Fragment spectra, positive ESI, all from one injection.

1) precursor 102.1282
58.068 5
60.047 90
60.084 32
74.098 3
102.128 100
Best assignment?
Ion formula probably C6H16N+. Much of the strong signal is not assigned to this ion. RT 496 s.

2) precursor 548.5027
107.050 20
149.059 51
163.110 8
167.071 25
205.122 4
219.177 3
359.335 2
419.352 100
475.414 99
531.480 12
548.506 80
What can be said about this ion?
Likely Irganox 1076, CCCCCCCCCCCCCCCCCCOC(=O)CCc1cc(C(C)(C)C)c(O)c(C(C)(C)C)c1 or a close isomer (C35H62O3, [M+NH4]+). Likely class: Fatty Acyls. RT 491 s.
Assigned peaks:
548.506: C35H66NO3+ (precursor)
531.480: C35H63O3+
475.414: C31H55O3+
419.352: C27H47O3+
205.122: C13H17O2+
167.071: C9H11O3+
149.059: C9H9O2+
107.050: C7H7O+
Ranked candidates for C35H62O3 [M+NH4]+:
Irganox 1076, CCCCCCCCCCCCCCCCCCOC(=O)CCc1cc(C(C)(C)C)c(O)c(C(C)(C)C)c1: 39%
octadecyl 3-(2,3-ditert-butyl-4-hydroxyphenyl)propanoate, CCCCCCCCCCCCCCCCCCOC(=O)CCc1ccc(O)c(C(C)(C)C)c1C(C)(C)C: 3%
something else: 58%

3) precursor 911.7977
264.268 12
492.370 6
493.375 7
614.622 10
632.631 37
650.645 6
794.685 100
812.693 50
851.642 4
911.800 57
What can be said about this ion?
A weak lead: HexCer 48:2;O2, C54H103NO8, [M+NH4]+. RT 501 s.
Assigned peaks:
911.800: C54H107N2O8+ (precursor)
812.693: C48H94NO8+
794.685: C48H92NO7+
650.645: C42H84NO3+
632.631: C42H82NO2+
614.622: C42H80NO+
493.375: C26H53O8+
492.370: C29H50NO5+
264.268: C18H34N+

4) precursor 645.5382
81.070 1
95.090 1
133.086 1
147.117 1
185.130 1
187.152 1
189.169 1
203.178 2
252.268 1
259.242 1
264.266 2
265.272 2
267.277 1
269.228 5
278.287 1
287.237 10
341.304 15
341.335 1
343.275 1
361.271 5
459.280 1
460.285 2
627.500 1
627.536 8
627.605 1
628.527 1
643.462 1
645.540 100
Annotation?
Ion formula probably C39H74NaO5+. This spectrum alone may not be enough to confirm it. RT 486 s.
Assigned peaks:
645.540: C39H74NaO5+ (precursor)
627.536: C39H72NaO4+
361.271: C21H38NaO3+
341.304: C21H41O3+
287.237: C20H31O+
269.228: C20H29+
259.242: C19H31+
147.117: C11H15+

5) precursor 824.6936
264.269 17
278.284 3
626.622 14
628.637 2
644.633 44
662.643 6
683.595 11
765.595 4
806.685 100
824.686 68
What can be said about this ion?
Mass differences fit H2O to 806.685, C6H12O6 to 644.633. No formula scored well. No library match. RT 487 s.

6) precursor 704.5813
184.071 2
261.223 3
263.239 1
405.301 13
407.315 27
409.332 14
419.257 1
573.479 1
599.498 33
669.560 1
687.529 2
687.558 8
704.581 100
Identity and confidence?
Composition C43H78NO6+; not identified further. Likely class: Glycerolipids. RT 497 s.
Assigned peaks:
704.581: C43H78NO6+ (precursor)
687.558: C43H75O6+
409.332: C25H45O4+
407.315: C25H43O4+
405.301: C25H41O4+

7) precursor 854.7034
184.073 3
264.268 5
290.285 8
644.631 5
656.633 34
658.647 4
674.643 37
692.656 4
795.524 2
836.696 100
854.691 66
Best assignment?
A weak lead: HexCer 44:2;O3, C50H95NO9, [M+H]+. RT 492 s.
Assigned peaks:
836.696: C50H94NO8+
674.643: C44H84NO3+
658.647: C44H84NO2+
656.633: C44H82NO2+
644.631: C43H82NO2+
290.285: C20H36N+
264.268: C18H34N+

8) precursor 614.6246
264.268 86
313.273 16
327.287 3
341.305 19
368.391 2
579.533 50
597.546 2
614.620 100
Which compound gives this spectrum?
A weak lead: Cer 42:1;O2, C42H83NO3, [M+H-2H2O]+. RT 498 s.
Assigned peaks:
614.620: C42H80NO+ (precursor)
264.268: C18H34N+

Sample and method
Run type: pooled QC
Title: Metabolomics Workbench ST000672 - GNPS - Diabetic Microvascular Plasma/Tissue Comparison (part II)
